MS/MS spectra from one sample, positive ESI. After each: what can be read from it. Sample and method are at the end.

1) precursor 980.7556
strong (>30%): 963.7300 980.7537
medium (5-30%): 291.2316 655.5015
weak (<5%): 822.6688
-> Precursor loses NH3 to 963.7300. Tentative composition C58H103NNaO9+. Another ion of the same compound would help confirm this. Elutes at 9.7 min.

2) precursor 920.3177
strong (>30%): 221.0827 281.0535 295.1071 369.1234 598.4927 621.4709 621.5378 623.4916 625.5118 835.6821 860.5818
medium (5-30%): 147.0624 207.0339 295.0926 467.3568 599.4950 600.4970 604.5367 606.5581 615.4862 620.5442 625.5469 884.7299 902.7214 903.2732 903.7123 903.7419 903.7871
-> Reads as siloxane background ion. A better scan would help confirm this. Elutes at 9.7 min.

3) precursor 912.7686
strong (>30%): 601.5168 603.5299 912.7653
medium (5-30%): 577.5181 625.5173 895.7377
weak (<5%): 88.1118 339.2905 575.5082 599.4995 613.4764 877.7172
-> Precursor loses NH3 to 895.7377. Tentative composition C57H102NO7+. Elutes at 9.9 min.

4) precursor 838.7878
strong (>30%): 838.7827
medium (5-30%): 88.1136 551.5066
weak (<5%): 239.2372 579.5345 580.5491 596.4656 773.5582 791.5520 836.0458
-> Ion formula C52H104NO6+; adduct and structure open. A better scan would help confirm this. Elutes at 10.1 min.

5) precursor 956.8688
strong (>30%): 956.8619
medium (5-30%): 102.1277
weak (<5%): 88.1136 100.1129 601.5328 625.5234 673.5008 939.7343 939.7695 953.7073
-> Tentative composition C61H114NO6+. A better scan would help confirm this. Elutes at 10.3 min.

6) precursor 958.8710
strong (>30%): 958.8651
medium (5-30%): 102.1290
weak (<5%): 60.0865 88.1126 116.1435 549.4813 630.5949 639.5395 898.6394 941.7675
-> Tentative composition C61H114NO6+. The selected precursor is its M+2 isotope peak. Elutes at 10.3 min.

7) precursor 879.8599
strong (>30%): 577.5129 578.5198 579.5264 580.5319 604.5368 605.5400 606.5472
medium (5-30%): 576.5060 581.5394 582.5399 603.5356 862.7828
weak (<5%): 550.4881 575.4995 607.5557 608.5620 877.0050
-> Tentative composition C56H112NO5+. The selected precursor is its M+1 isotope peak. Elutes at 10.7 min.

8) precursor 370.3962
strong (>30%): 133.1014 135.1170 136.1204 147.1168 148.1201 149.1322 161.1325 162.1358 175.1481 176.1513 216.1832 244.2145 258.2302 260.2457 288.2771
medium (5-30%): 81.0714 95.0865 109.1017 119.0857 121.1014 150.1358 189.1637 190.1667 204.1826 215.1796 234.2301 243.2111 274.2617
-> Small ions: 161.1325 C12H17+, 149.1322 C11H17+, 147.1168 C11H15+, 135.1170 C10H15+, 133.1014 C10H13+, 119.0857 C9H11+, 109.1017 C8H13+, 95.0865 C7H11+. Elutes at 10.7 min.

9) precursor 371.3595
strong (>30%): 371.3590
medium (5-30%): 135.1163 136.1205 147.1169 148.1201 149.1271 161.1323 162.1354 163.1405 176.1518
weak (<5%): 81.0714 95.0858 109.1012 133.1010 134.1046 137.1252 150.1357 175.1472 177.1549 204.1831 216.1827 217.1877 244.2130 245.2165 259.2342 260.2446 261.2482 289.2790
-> Small ions: 161.1323 C12H17+, 147.1169 C11H15+, 135.1163 C10H15+, 133.1010 C10H13+, 109.1012 C8H13+, 95.0858 C7H11+. Elutes at 10.7 min.

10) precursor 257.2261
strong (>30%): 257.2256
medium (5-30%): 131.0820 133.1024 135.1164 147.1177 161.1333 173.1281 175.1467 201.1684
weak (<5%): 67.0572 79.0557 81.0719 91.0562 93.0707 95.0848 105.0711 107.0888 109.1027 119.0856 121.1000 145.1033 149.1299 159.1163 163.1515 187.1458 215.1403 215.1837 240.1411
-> Small ions: 161.1333 C12H17+, 159.1163 C12H15+, 147.1177 C11H15+, 135.1164 C10H15+, 119.0856 C9H11+, 105.0711 C8H9+, 93.0707 C7H9+. Elutes at 10.7 min.

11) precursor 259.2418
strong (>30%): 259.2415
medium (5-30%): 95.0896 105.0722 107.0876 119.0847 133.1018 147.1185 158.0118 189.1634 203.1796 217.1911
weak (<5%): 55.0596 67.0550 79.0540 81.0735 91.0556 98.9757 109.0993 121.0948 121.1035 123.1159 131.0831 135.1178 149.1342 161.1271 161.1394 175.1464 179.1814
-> Precursor loses C4H8 to 203.1796. Ion formula C19H31+; adduct and structure open. A better scan would help confirm this. Elutes at 10.7 min.

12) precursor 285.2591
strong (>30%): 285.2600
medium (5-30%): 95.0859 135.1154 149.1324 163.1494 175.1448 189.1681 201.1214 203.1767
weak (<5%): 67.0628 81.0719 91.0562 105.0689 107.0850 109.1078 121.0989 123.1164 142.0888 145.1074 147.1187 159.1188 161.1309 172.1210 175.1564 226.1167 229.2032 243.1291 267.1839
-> Main product ions: 149.1324 C11H17+, 107.0850 C8H11+, 95.0859 C7H11+. Tentative composition C21H33+. Elutes at 10.7 min.

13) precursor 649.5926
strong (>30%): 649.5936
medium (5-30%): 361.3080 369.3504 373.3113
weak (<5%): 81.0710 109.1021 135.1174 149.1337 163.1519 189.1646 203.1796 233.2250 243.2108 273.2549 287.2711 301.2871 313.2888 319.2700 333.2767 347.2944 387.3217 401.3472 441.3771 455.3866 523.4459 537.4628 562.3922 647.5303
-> Assigned ions: 373.3113 C25H41O2+, 369.3504 C27H45+, 361.3080 C24H41O2+. A weak lead: CE 18:2, C45H76O2, [M+H]+. Elutes at 10.7 min.

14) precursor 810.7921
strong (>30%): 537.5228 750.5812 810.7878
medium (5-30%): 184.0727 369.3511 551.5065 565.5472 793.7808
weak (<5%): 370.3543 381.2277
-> Tentative composition C51H104NO5+. Elutes at 11.0 min.

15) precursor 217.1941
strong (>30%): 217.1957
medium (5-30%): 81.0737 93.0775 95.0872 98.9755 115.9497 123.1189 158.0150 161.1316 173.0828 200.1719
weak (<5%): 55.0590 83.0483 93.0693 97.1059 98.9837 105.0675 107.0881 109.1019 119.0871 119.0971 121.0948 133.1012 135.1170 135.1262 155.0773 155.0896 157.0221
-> Precursor loses C4H8 to 161.1316. Tentative composition C16H25+. The call may need more than this one scan. Elutes at 11.0 min.

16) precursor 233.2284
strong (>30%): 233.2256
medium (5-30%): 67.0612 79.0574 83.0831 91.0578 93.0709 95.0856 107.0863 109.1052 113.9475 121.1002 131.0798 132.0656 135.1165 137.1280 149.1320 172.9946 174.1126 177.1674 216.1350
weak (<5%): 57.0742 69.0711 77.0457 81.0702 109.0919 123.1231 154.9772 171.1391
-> Ion formula C17H29+; adduct and structure open. A better scan would help confirm this. Elutes at 11.0 min.

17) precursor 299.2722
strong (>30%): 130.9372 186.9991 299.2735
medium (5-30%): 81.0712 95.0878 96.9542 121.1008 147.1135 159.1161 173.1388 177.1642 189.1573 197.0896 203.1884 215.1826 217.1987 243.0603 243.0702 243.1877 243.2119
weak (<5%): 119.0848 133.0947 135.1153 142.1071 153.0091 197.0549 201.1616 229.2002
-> Small ions: 121.1008 C9H13+. Elutes at 11.0 min.

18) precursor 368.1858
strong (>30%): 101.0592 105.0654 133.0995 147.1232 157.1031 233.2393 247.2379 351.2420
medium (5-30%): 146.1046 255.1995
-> Tentative composition C22H26NO4+. Elutes at 11.0 min.

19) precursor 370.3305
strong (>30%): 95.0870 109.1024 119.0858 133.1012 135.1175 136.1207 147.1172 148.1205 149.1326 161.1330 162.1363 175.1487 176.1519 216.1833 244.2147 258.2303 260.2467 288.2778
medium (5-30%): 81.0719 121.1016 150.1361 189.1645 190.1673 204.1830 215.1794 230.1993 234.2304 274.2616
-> Small ions: 161.1330 C12H17+, 149.1326 C11H17+, 147.1172 C11H15+, 135.1175 C10H15+, 133.1012 C10H13+, 121.1016 C9H13+, 119.0858 C9H11+, 109.1024 C8H13+. Elutes at 11.0 min.

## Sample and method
Species: Homo sapiens
Material: plasma
Dataset: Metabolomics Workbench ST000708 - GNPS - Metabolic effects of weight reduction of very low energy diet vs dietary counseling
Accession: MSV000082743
